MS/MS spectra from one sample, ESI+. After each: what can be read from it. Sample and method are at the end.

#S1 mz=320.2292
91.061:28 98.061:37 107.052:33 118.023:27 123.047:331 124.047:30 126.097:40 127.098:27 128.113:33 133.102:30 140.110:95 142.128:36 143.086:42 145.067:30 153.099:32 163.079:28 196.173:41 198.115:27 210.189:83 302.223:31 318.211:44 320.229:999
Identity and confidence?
Fragments with one fitting formula: 98.061 C5H8NO+. RT = 438 s

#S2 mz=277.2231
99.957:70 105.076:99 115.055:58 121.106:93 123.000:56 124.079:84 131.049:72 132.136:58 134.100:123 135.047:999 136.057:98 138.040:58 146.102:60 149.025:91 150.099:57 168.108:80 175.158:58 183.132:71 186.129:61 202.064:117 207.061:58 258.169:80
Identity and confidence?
No confident match or formula. RT = 439 s

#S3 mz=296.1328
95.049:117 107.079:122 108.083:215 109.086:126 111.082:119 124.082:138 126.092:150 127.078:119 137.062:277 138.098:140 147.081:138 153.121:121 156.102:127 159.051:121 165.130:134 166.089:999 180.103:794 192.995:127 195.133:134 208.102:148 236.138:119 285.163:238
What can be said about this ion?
Fragments with one fitting formula: 126.092 C7H12NO+. RT = 443 s

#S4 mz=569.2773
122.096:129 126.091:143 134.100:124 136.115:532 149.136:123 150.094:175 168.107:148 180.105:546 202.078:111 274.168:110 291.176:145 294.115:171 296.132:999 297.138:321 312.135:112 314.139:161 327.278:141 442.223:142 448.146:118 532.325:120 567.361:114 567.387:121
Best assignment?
Fragments with one fitting formula: 122.096 C8H12N+. RT = 444 s

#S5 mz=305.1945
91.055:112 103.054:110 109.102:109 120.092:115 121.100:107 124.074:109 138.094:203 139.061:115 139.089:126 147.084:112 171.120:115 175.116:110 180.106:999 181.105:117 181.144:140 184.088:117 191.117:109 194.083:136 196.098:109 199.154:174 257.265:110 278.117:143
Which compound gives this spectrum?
Fragments with one fitting formula: 109.102 C8H13+, 103.054 C8H7+. RT = 449 s

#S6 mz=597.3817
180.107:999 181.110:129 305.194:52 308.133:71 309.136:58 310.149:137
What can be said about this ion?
Tentative composition C33H55O9+. What was isolated is the M+2 isotope of that ion. RT = 456 s

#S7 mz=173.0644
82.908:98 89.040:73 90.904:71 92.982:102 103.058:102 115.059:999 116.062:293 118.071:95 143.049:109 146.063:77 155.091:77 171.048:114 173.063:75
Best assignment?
Ranked ion formulas (unconfirmed): C8H13O2S+ 0.11. RT = 461 s

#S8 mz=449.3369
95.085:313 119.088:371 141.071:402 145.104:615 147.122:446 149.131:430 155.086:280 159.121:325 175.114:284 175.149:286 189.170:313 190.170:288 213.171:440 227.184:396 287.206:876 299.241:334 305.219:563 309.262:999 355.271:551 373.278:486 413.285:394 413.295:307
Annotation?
Tentative composition C26H45N2O4+. RT = 470 s

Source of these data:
The study covers: Homo sapiens, Rattus norvegicus
Acquired on: maXis
Preparation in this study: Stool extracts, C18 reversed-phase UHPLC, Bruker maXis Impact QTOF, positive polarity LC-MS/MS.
Material: stool
Method: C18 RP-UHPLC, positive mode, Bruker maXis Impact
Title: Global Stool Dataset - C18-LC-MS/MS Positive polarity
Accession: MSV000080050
